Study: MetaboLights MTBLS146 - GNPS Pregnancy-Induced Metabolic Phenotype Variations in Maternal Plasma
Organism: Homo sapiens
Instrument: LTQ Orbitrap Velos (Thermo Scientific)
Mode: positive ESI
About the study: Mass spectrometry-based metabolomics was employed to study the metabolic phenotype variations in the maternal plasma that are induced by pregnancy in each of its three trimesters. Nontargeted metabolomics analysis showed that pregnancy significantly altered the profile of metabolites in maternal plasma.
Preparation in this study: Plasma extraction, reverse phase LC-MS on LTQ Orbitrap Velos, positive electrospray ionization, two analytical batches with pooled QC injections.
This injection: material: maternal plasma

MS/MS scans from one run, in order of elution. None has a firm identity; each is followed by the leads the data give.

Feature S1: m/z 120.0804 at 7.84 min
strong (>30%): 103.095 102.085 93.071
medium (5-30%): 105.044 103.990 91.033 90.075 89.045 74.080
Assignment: Ion formula probably C8H10N+. This scan alone may not settle the call. Much of the strong signal is not assigned to this ion.

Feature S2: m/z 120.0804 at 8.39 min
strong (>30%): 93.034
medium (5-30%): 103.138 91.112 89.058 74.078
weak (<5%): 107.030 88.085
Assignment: Ion formula probably C8H10N+. This scan alone may not settle the call. Much of the strong signal is not assigned to this ion.

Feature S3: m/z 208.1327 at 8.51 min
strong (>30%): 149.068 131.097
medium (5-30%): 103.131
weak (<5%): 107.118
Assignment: Ion formula probably C12H18NO2+. This scan alone may not settle the call. Much of the strong signal is not assigned to this ion.

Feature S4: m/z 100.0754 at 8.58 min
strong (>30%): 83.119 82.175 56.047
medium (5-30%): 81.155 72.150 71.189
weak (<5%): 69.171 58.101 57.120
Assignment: Ion formula probably C5H10NO+. Much of the strong signal is not assigned to this ion.

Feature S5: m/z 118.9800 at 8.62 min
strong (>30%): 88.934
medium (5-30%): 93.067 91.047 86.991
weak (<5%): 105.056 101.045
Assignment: Likely inorganic or metal-containing ion. This scan alone may not settle the call.

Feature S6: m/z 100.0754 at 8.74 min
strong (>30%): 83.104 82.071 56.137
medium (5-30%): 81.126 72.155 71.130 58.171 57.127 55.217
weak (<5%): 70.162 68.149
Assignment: Ion formula C5H10NO+; adduct and structure open. This scan alone may not settle the call. Much of the strong signal is not assigned to this ion.

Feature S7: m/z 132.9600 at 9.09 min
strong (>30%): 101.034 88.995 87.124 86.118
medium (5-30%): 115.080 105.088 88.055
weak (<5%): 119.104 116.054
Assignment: Likely inorganic or metal-containing ion. This scan alone may not settle the call.

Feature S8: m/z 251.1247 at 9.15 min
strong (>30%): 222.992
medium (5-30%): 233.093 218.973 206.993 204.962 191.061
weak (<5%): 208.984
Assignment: Ion formula probably C12H20NaO4+. Another ion of the same compound would help confirm this. Much of the strong signal is not assigned to this ion.

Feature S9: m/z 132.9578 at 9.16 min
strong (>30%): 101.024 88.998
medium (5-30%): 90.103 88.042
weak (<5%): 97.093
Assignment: Likely inorganic or metal-containing ion. This scan alone may not settle the call.

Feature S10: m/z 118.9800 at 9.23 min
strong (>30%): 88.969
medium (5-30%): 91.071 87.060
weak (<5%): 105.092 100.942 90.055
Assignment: Likely inorganic or metal-containing ion. This scan alone may not settle the call.

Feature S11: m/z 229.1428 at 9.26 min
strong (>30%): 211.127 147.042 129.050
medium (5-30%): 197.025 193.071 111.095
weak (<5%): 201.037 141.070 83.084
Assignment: Ion formula probably C12H21O4+. This scan alone may not settle the call. Much of the strong signal is not assigned to this ion.

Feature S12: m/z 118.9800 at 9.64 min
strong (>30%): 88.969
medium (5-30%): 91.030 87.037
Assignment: Likely inorganic or metal-containing ion. This scan alone may not settle the call.

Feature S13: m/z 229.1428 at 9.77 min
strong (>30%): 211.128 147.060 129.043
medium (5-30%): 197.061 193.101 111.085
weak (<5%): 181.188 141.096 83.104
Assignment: Ion formula probably C12H21O4+. This scan alone may not settle the call. Much of the strong signal is not assigned to this ion.

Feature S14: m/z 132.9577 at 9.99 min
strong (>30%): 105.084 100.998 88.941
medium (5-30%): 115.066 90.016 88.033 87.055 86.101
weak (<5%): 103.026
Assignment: Likely inorganic or metal-containing ion. This scan alone may not settle the call.

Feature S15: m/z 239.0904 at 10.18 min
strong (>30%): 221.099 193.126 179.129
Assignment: Ion formula probably C12H15O5+. This scan alone may not settle the call. Much of the strong signal is not assigned to this ion.

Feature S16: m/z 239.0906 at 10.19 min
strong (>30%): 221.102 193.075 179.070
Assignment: Ion formula probably C12H15O5+. This scan alone may not settle the call. Much of the strong signal is not assigned to this ion.

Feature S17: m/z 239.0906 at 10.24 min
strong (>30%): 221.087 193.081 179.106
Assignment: Ion formula probably C12H15O5+. This scan alone may not settle the call. Much of the strong signal is not assigned to this ion.

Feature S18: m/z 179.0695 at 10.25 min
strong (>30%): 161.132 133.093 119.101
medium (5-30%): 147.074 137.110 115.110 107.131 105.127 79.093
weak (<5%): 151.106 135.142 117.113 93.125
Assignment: Ion formula probably C10H11O3+. This scan alone may not settle the call. Much of the strong signal is not assigned to this ion.

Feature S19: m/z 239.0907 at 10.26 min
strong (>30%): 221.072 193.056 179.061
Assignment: Ion formula C12H15O5+; adduct and structure open. This scan alone may not settle the call. Much of the strong signal is not assigned to this ion.

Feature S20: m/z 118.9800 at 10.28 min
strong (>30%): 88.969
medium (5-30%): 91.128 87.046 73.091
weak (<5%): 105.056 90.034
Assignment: Likely inorganic or metal-containing ion. This scan alone may not settle the call.

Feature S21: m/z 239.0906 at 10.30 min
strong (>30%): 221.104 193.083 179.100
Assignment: Ion formula probably C12H15O5+. This scan alone may not settle the call. Much of the strong signal is not assigned to this ion.

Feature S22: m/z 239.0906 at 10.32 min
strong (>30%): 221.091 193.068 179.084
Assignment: Ion formula probably C12H15O5+. This scan alone may not settle the call. Much of the strong signal is not assigned to this ion.

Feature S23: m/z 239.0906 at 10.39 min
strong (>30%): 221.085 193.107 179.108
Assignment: Ion formula C12H15O5+; adduct and structure open. This scan alone may not settle the call. Much of the strong signal is not assigned to this ion.

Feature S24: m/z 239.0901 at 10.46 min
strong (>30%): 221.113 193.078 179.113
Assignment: Ion formula probably C12H15O5+. This scan alone may not settle the call. Much of the strong signal is not assigned to this ion.

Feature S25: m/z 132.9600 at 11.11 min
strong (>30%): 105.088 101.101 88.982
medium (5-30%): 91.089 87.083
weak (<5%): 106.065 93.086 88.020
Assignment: Likely inorganic or metal-containing ion. This scan alone may not settle the call.
